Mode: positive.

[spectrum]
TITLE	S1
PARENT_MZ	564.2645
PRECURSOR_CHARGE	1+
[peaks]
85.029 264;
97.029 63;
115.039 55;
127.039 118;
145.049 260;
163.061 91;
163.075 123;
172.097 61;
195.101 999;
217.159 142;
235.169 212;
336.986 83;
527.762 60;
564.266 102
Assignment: C25H42NO13+; most likely C25H38O13 as [M+NH4]+. No structure assigned. RT 4.6 min.
Annotated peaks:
- 85.029 C4H5O2+
- 97.029 C5H5O2+
- 115.039 C5H7O3+
- 127.039 C6H7O3+
- 163.075 C10H11O2+
- 172.097 C8H14NO3+
- 195.101 C11H15O3+
- 217.159 C15H21O+
- 235.169 C15H23O2+
- 564.266 C25H42NO13+ (precursor)

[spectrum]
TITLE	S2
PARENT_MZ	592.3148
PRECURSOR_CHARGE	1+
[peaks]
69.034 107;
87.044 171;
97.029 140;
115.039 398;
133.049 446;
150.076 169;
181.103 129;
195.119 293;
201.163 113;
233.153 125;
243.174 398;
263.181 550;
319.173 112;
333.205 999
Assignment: Small ions: 115.039 C5H7O3+, 97.029 C5H5O2+, 87.044 C4H7O2+, 69.034 C4H5O+. No confident formula. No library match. RT 4.8 min.

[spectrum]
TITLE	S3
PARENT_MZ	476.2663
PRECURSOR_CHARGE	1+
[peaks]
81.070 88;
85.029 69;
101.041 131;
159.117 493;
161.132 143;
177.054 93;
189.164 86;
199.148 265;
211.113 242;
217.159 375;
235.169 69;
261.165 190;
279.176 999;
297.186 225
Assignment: Small ions: 161.132 C12H17+, 159.117 C12H15+, 85.029 C4H5O2+, 81.070 C6H9+. No confident formula. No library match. RT 4.4 min.

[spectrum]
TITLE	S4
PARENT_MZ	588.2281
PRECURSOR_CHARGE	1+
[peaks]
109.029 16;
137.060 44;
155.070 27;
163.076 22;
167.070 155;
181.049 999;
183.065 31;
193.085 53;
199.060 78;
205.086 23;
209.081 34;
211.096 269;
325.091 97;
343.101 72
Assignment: C26H38NO14+; most likely C26H34O14 as [M+NH4]+. No structure assigned. RT 4.1 min.
Annotated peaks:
- 137.060 C8H9O2+
- 167.070 C9H11O3+
- 181.049 C9H9O4+
- 193.085 C11H13O3+
- 199.060 C9H11O5+
- 211.096 C11H15O4+
- 325.091 C15H17O8+
- 343.101 C15H19O9+

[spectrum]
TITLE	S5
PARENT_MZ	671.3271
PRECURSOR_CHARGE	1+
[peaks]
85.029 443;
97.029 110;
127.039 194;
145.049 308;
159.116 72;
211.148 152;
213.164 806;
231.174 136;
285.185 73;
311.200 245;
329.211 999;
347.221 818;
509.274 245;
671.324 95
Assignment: C33H51O14+; most likely C33H50O14 as [M+H]+. No structure assigned. Likely class: Steroids and steroid derivatives. RT 4.4 min.
Annotated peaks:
- 85.029 C4H5O2+
- 97.029 C5H5O2+
- 127.039 C6H7O3+
- 159.116 C12H15+
- 211.148 C16H19+
- 213.164 C16H21+
- 231.174 C16H23O+
- 285.185 C19H25O2+
- 311.200 C21H27O2+
- 329.211 C21H29O3+
- 347.221 C21H31O4+
- 509.274 C27H41O9+
- 671.324 C33H51O14+ (precursor)

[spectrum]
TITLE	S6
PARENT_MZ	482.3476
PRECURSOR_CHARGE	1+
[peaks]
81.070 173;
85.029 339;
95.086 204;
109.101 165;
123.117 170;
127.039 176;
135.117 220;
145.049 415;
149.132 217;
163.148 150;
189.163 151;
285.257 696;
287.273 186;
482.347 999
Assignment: C27H48NO6+; most likely C27H44O6 as [M+NH4]+. No structure assigned. RT 4.7 min.
Annotated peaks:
- 81.070 C6H9+
- 85.029 C4H5O2+
- 95.086 C7H11+
- 109.101 C8H13+
- 123.117 C9H15+
- 127.039 C6H7O3+
- 135.117 C10H15+
- 149.132 C11H17+
- 163.148 C12H19+
- 189.163 C14H21+
- 285.257 C21H33+
- 287.273 C21H35+
- 482.347 C27H48NO6+ (precursor)

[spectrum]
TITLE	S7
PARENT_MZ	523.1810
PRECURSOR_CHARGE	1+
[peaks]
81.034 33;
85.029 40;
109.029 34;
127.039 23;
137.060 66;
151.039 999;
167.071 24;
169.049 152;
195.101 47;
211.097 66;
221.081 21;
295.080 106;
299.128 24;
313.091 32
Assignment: C25H31O12+; most likely C25H30O12 as [M+H]+. No structure assigned. Likely class: Tannins. RT 4.1 min.
Annotated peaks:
- 137.060 C8H9O2+
- 151.039 C8H7O3+
- 169.049 C8H9O4+
- 195.101 C11H15O3+
- 211.097 C11H15O4+
- 295.080 C14H15O7+

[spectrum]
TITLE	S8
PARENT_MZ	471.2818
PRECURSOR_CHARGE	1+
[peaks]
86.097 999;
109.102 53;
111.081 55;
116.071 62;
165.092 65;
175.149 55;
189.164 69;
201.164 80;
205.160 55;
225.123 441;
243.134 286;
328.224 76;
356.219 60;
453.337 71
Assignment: C22H39N4O7+; most likely C22H38N4O7 as [M+H]+. No structure assigned. This scan alone may not settle the call. RT 5.1 min.
Annotated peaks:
- 86.097 C5H12N+
- 109.102 C8H13+
- 111.081 C7H11O+
- 116.071 C5H10NO2+
- 165.092 C10H13O2+
- 175.149 C13H19+
- 189.164 C14H21+
- 201.164 C15H21+
- 225.123 C11H17N2O3+
- 243.134 C11H19N2O4+
- 356.219 C17H30N3O5+

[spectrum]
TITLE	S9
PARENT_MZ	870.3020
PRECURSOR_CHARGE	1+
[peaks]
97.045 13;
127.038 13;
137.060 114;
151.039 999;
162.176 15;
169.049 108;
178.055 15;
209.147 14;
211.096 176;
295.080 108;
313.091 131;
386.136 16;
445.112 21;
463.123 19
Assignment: Tentative composition C39H52NO21+. RT 4.3 min.
Annotated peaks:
- 137.060 C8H9O2+
- 151.039 C8H7O3+
- 169.049 C8H9O4+
- 211.096 C11H15O4+
- 295.080 C14H15O7+
- 313.091 C14H17O8+
Possible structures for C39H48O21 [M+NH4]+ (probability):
- COC(=O)C1=COC(OC2OC(CO)C(O)C(O)C2O)C(=CCOC(=O)c2ccc(OC3OC(CO)C(O)C(O)C3O)c(OC)c2)C1CC(=O)OCCc1ccc(O)cc1 0.14
- none of these 0.86

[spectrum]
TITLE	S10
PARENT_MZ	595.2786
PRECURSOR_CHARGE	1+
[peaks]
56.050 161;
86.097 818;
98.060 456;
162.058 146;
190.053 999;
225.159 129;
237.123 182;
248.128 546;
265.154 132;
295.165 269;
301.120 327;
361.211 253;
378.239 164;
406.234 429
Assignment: Small ions: 98.060 C5H8NO+, 86.097 C5H12N+, 56.050 C3H6N+. Possible markers: 86.097 (leucine or isoleucine immonium). No confident formula. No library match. RT 4.9 min.

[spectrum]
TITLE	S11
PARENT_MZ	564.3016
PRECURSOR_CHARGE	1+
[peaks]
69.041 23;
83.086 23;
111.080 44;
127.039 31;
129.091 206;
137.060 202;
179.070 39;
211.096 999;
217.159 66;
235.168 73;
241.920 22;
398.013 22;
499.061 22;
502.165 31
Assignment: C26H46NO12+; most likely C26H42O12 as [M+NH4]+. No structure assigned. This scan alone may not settle the call. RT 4.4 min.
Annotated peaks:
- 111.080 C7H11O+
- 129.091 C7H13O2+
- 137.060 C8H9O2+
- 211.096 C11H15O4+
- 217.159 C15H21O+
- 235.168 C15H23O2+

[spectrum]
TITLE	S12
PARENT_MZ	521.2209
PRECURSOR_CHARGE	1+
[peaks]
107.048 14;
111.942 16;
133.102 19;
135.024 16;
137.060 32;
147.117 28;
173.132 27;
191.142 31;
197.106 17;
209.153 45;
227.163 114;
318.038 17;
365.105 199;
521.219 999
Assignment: Small ions: 173.132 C13H17+, 147.117 C11H15+, 133.102 C10H13+. No confident formula. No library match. RT 4.2 min.

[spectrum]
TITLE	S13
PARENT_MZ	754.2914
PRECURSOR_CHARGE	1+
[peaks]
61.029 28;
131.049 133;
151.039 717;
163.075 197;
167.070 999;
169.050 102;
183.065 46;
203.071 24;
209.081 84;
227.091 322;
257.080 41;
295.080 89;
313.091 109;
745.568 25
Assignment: Formula candidates: C35H48NO17+ (92% of fragment height). The first would be C35H44O17 as [M+NH4]+. Under C35H48NO17+: main product ions: 313.091 C14H17O8+, 295.080 C14H15O7+, 257.080 C15H13O4+, 227.091 C11H15O5+, 209.081 C11H13O4+, 183.065 C9H11O4+, 169.050 C8H9O4+, 167.070 C9H11O3+, 163.075 C10H11O2+, 151.039 C8H7O3+, 131.049 C9H7O+. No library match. RT 4.5 min.

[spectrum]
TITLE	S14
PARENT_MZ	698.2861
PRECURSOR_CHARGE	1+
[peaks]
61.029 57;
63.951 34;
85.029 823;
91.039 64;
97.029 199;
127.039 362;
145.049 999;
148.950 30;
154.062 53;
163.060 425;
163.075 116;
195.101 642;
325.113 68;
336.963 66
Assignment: C29H48NO18+; most likely C29H44O18 as [M+NH4]+. No structure assigned. Likely class: Organooxygen compounds. RT 4.2 min.
Annotated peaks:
- 61.029 C2H5O2+
- 85.029 C4H5O2+
- 91.039 C3H7O3+
- 97.029 C5H5O2+
- 127.039 C6H7O3+
- 163.060 C6H11O5+
- 163.075 C10H11O2+
- 195.101 C11H15O3+
- 325.113 C12H21O10+

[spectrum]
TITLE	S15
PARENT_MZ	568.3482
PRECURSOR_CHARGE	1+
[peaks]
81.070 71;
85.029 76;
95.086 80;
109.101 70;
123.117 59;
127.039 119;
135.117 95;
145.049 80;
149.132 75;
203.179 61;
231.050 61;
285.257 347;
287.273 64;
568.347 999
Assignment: Tentative composition C30H50NO9+. RT 4.9 min.
Annotated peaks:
- 81.070 C6H9+
- 85.029 C4H5O2+
- 95.086 C7H11+
- 109.101 C8H13+
- 123.117 C9H15+
- 127.039 C6H7O3+
- 135.117 C10H15+
- 149.132 C11H17+
- 203.179 C15H23+
- 231.050 C9H11O7+
- 285.257 C21H33+
- 287.273 C21H35+
- 568.347 C30H50NO9+ (precursor)

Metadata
Organism or sample type: Pachypodium succulentum
Mass spectrometer: Orbitrap Fusion
Study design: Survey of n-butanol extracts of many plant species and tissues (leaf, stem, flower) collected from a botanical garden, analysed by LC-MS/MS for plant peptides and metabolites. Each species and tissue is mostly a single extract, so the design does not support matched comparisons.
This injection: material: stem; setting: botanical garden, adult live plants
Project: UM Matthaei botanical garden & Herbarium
Tags: Plant peptides
